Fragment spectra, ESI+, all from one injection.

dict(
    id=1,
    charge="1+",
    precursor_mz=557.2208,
    peakList=[(105.0701, 16, "C8H9+"), (107.0856, 32, "C8H11+"), (109.0647, 28, "C7H9O+"), (121.1009, 25, "C9H13+"), (195.0632, 215, "C8H12NaO4+"), (213.0735, 116, "C8H14NaO5+"), (281.0997, 406, "C12H18NaO6+"), (299.1101, 174, "C12H20NaO7+"), (367.1371, 179, "C16H24NaO8+"), (385.1482, 107, "C16H26NaO9+"), (447.3463, 16), (453.1733, 99, "C20H30NaO10+"), (471.1843, 76, "C20H32NaO11+ loss of C4H6O2"), (557.2203, 1000, "precursor")]
)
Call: Tentatively CC(O)CC(=O)OC(C)CC(=O)OC(C)CC(=O)OC(C)CC(=O)OC(C)CC(=O)OC(C)CC(=O)O (C24H38O13, [M+Na]+). Likely class: Carboxylic acids and derivatives. RT 8.1 min.
Possible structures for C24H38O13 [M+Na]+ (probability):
  0.53 CC(O)CC(=O)OC(C)CC(=O)OC(C)CC(=O)OC(C)CC(=O)OC(C)CC(=O)OC(C)CC(=O)O
  0.47 none of these

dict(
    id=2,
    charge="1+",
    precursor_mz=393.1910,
    peakList=[(107.0856, 278, "C8H11+"), (119.0859, 236, "C9H11+"), (121.1012, 239, "C9H13+"), (123.0807, 238, "C8H11O+"), (135.0807, 226, "C9H11O+"), (145.1012, 247, "C11H13+"), (157.1009, 235, "C12H13+"), (199.1129, 249, "C14H15O+"), (255.1384, 275, "C17H19O2+"), (269.1529, 244), (315.1595, 334, "C19H23O4+ loss of C2H6O3"), (329.1744, 240, "C20H25O4+ loss of CH2O2 + H2O"), (333.1707, 233, "C19H25O5+ loss of C2H4O2"), (343.1552, 292, "C20H23O5+ loss of CH6O2"), (347.1867, 318, "C20H27O5+ loss of CH2O2"), (361.1653, 306, "C20H25O6+ loss of CH4O"), (375.1792, 427), (393.1902, 1000, "precursor")]
)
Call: Ion C21H29O7+, likely [M+H]+ of C21H28O7; structure open. RT 8.1 min.

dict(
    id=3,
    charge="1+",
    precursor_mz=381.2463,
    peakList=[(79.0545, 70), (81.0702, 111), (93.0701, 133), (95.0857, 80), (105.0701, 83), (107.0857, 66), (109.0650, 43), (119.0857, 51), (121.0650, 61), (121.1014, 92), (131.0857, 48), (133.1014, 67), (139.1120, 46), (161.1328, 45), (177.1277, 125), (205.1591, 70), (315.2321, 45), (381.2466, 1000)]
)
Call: Formula candidates: C22H37O3S+, score 0.53. If C22H37O3S+: assigned ions: 315.2321 C21H31O2+, 205.1591 C14H21O+, 177.1277 C12H17O+, 161.1328 C12H17+, 139.1120 C9H15O+, 133.1014 C10H13+, 131.0857 C10H11+, 121.1014 C9H13+, 121.0650 C8H9O+, 119.0857 C9H11+, 109.0650 C7H9O+, 107.0857 C8H11+, 105.0701 C8H9+, 95.0857 C7H11+, 93.0701 C7H9+, 81.0702 C6H9+, 79.0545 C6H7+. RT 8.2 min.

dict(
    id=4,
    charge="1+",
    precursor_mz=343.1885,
    peakList=[(83.0858, 443, "C6H11+"), (89.0599, 118, "C4H9O2+"), (98.9844, 830, "H4O4P+"), (101.0963, 538, "C6H13O+"), (125.0000, 286, "C2H6O4P+"), (143.0107, 820, "C2H8O5P+"), (169.0265, 64, "C4H10O5P+"), (187.0371, 104, "C4H12O6P+"), (199.0733, 303, "C6H16O5P+"), (243.0995, 1000, "C8H20O6P+"), (299.1616, 50, "C12H28O6P+ loss of C2H4O"), (343.1897, 241, "precursor")]
)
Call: Tentatively bis(2-butoxyethyl) 2-hydroxyethyl phosphate, CCCCOCCOP(=O)(OCCO)OCCOCCCC (C14H31O7P, [M+H]+). Likely class: Organic phosphoric acids and derivatives. RT 8.2 min.
Possible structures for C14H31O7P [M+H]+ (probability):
  0.63 bis(2-butoxyethyl) 2-hydroxyethyl phosphate, CCCCOCCOP(=O)(OCCO)OCCOCCCC
  0.05 CCCCOCCOCCOP(=O)(O)OCCOCCCC (in silico)
  0.32 none of these

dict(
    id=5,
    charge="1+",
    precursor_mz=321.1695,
    peakList=[(107.0857, 165, "C8H11+"), (119.0858, 178, "C9H11+"), (145.1015, 167, "C11H13+"), (159.1171, 166, "C12H15+"), (173.0964, 192, "C12H13O+"), (187.1123, 172, "C13H15O+"), (201.1276, 195, "C14H17O+"), (215.1440, 200, "C15H19O+"), (229.1226, 170, "C15H17O2+ loss of C3H8O3"), (243.1382, 255, "C16H19O2+ loss of C2H6O3"), (257.1541, 241, "C17H21O2+ loss of CH2O2 + H2O"), (261.1487, 209, "C16H21O3+ loss of C2H4O2"), (275.1643, 273, "C17H23O3+ loss of CH2O2"), (285.1487, 168, "C18H21O3+ loss of 2 H2O"), (289.1439, 172, "C17H21O4+ loss of CH4O"), (303.1590, 459, "C18H23O4+ loss of H2O"), (303.1952, 282), (321.1690, 1000, "precursor")]
)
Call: Ion C18H25O5+, likely [M+H]+ of C18H24O5; structure open. RT 8.2 min.

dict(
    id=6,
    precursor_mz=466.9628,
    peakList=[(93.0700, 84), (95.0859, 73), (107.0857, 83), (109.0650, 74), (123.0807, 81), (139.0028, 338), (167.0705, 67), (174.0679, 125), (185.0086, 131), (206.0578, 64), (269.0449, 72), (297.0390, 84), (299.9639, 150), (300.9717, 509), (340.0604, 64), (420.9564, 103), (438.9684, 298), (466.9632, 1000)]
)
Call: Losses from the precursor: CO to 438.9684, CH2O2 to 420.9564. Fragments with one fitting formula: 123.0807 C8H11O+, 109.0650 C7H9O+, 107.0857 C8H11+, 95.0859 C7H11+, 93.0700 C7H9+. RT 8.2 min.

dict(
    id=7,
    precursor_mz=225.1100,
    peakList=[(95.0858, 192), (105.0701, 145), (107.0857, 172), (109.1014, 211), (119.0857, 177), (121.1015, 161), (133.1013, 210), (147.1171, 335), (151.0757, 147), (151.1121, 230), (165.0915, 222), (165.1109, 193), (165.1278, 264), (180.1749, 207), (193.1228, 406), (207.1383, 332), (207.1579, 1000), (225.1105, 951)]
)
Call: Best ion formula, uncertain: C10H18NaO4+. RT 8.2 min.

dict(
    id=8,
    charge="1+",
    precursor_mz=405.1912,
    peakList=[(93.0702, 103, "C7H9+"), (95.0858, 129, "C7H11+"), (105.0701, 104, "C8H9+"), (107.0857, 122, "C8H11+"), (109.0650, 125, "C7H9O+"), (109.1015, 113, "C8H13+"), (119.0859, 109, "C9H11+"), (123.0808, 119, "C8H11O+"), (145.1013, 123, "C11H13+"), (157.1016, 125, "C12H13+"), (299.1646, 107, "C19H23O3+"), (327.1592, 104, "C20H23O4+ loss of C2H6O3"), (341.1759, 108, "C21H25O4+ loss of CH2O2 + H2O"), (369.2077, 100), (373.1625, 146), (387.1757, 215), (387.2174, 113), (405.1895, 1000, "precursor")]
)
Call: Composition C22H29O7+; not identified further. RT 8.3 min.

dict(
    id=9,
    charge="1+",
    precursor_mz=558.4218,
    peakList=[(99.0805, 51, "C6H11O+"), (115.0755, 104, "C6H11O2+"), (117.0912, 1000, "C6H13O2+"), (175.1332, 414, "C9H19O3+"), (233.1742, 123, "C12H25O4+"), (447.3474, 62), (541.3928, 52)]
)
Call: Tentatively PPG (9), CC(O)COC(C)COC(C)COC(C)COC(C)COC(C)COC(C)COC(C)COC(C)CO (C27H56O10, [M+NH4]+). Likely class: Organooxygen compounds. RT 8.3 min.
Possible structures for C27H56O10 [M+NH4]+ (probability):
  0.66 PPG (9), CC(O)COC(C)COC(C)COC(C)COC(C)COC(C)COC(C)COC(C)COC(C)CO
  0.34 none of these

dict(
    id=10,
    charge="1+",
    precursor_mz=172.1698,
    peakList=[(116.1071, 164, "C6H14NO+ loss of C4H8"), (130.1592, 164, "C8H20N+ loss of C2H2O"), (172.1698, 1000, "precursor")]
)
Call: Ion C10H22NO+, likely [M+H]+ of C10H21NO; structure open. Likely class: Carboxylic acids and derivatives. RT 8.4 min.
Possible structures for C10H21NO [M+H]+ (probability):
  0.39 N,N-Dibutylacetamide, CCCCN(CCCC)C(C)=O
  0.61 none of these

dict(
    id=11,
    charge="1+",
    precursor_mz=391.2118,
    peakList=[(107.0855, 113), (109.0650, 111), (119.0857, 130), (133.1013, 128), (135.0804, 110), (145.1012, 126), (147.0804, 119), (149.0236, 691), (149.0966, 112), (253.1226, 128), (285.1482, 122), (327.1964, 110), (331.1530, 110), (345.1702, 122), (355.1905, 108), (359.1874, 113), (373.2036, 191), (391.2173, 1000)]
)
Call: Losses from the precursor: 2 H2O to 355.1905, C2H6O to 345.1702, CH2O2 + H2O to 327.1964. Formula candidates: C22H31O6+, score 0.90. If C22H31O6+: fragments: 355.1905 C22H27O4+, 345.1702 C20H25O5+, 327.1964 C21H27O3+, 285.1482 C18H21O3+, 149.0966 C10H13O+, 149.0236 C8H5O3+, 147.0804 C10H11O+, 145.1012 C11H13+, 135.0804 C9H11O+, 133.1013 C10H13+, 119.0857 C9H11+, 109.0650 C7H9O+, 107.0855 C8H11+. RT 8.4 min.

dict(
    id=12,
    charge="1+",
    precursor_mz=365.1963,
    peakList=[(81.0703, 210, "C6H9+"), (83.0494, 197, "C5H7O+"), (107.0857, 609, "C8H11+"), (109.1014, 195, "C8H13+"), (121.1014, 206, "C9H13+"), (125.0963, 873, "C8H13O+"), (187.1119, 210, "C13H15O+"), (269.1534, 263, "C18H21O2+ loss of C2H8O4"), (287.1278, 204, "C17H19O4+ loss of C3H10O2"), (287.1642, 321, "C18H23O3+ loss of C2H6O3"), (301.1797, 273, "C19H25O3+ loss of CH2O2 + H2O"), (305.1742, 204, "C18H25O4+ loss of C2H4O2"), (315.1592, 220, "C19H23O4+ loss of CH6O2"), (329.1746, 226, "C20H25O4+ loss of 2 H2O"), (333.1695, 275, "C19H25O5+ loss of CH4O"), (347.1864, 438, "C20H27O5+ loss of H2O"), (347.2587, 1000), (365.1950, 747, "precursor")]
)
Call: Ion C20H29O6+, likely [M+H]+ of C20H28O6; structure open. RT 8.5 min.

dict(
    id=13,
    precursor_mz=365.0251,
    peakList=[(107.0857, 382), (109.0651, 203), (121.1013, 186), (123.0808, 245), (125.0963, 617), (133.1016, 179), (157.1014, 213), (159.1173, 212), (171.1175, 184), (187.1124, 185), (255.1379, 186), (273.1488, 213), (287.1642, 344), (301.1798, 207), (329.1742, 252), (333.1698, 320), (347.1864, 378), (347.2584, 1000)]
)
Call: Fragments with one fitting formula: 159.1173 C12H15+, 157.1014 C12H13+, 133.1016 C10H13+, 125.0963 C8H13O+, 123.0808 C8H11O+, 121.1013 C9H13+, 109.0651 C7H9O+, 107.0857 C8H11+. RT 8.5 min.

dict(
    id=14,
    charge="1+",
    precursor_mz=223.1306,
    peakList=[(93.0701, 49, "C7H9+"), (107.0857, 99, "C8H11+"), (119.0858, 57, "C9H11+"), (121.1014, 138, "C9H13+"), (135.0808, 53, "C9H11O+ loss of C2H9NaO2"), (135.1170, 328, "C10H15+ loss of CH5NaO3"), (145.1013, 139, "C11H13+ loss of H7NaO3"), (149.0237, 89), (149.0965, 80, "C10H13O+ loss of CH7NaO2"), (163.0757, 44), (163.1121, 622, "C11H15O+ loss of H5NaO2"), (177.1280, 42), (181.0863, 103), (191.1069, 807), (195.1149, 130), (205.1227, 69), (205.1587, 43), (223.1314, 1000, "precursor")]
)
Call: Ion C11H20NaO3+, likely [M+Na]+ of C11H20O3; structure open. This ion alone may not settle the call. RT 8.5 min.

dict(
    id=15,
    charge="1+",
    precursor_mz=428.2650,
    peakList=[(83.0494, 244, "C5H7O+"), (93.0700, 102, "C7H9+"), (95.0493, 266, "C6H7O+"), (95.0857, 158, "C7H11+"), (107.0857, 137, "C8H11+"), (109.0651, 241, "C7H9O+"), (123.0809, 153, "C8H11O+"), (125.0599, 148, "C7H9O2+"), (137.0965, 130, "C9H13O+"), (139.1118, 110, "C9H15O+"), (157.0863, 200, "C8H13O3+"), (161.0965, 119, "C11H13O+"), (165.0914, 1000, "C10H13O2+"), (189.0913, 117, "C12H13O2+"), (197.1175, 576, "C11H17O3+"), (214.1440, 120, "C11H20NO3+"), (285.1848, 138, "C19H25O2+"), (392.2431, 102, "C22H34NO5+ loss of 2 H2O")]
)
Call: Ion C22H38NO7+, likely [M+H]+ of C22H37NO7; structure open. RT 8.5 min.

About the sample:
Source given for the study: environmental samples
Mass spectrometer: Q-Exactive
Preparation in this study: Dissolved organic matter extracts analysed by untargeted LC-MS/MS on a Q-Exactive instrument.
Sample metadata: method: Q-Exactive LC-MS/MS; material: seawater dissolved organic matter extract
Study: DOM Scripps Pier - 02162016
